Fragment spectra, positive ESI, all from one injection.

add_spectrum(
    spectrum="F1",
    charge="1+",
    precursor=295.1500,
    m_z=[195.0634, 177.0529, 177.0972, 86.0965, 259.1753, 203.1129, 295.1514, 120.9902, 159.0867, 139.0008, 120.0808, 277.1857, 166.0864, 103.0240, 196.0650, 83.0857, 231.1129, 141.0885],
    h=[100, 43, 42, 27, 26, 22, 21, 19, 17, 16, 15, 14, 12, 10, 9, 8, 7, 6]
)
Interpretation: Ion formula probably C11H23N2O7+. This spectrum alone may not be enough to confirm it. RT 1.0 min.

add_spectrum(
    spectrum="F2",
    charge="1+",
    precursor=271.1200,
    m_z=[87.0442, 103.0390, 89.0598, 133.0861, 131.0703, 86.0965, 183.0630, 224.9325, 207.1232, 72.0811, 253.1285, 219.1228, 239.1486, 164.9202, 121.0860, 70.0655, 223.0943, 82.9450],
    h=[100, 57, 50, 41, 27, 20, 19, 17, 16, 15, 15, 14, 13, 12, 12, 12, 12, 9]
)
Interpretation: By mass alone: 121.0860 C5H13O3+, 89.0598 C4H9O2+, 87.0442 C4H7O2+, 86.0965 C5H12N+, 72.0811 C4H10N+, 70.0655 C4H8N+. Formula: undetermined. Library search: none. RT 1.0 min.

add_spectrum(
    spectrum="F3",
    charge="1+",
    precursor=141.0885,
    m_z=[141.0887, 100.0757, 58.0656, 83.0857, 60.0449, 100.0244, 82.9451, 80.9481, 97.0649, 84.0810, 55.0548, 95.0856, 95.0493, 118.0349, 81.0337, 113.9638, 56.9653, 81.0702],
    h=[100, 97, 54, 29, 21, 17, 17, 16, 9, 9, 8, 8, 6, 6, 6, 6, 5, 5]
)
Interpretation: The ion is C6H14NaO2+. Another ion of the same compound would help confirm this. Much of the strong signal is not assigned to this ion. RT 1.0 min.

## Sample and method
Source given for the study: environmental samples
Acquired on: Q Exactive
Preparation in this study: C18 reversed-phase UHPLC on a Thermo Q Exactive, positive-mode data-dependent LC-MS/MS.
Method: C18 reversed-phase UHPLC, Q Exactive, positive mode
Title: EMP 500 Metabolomics
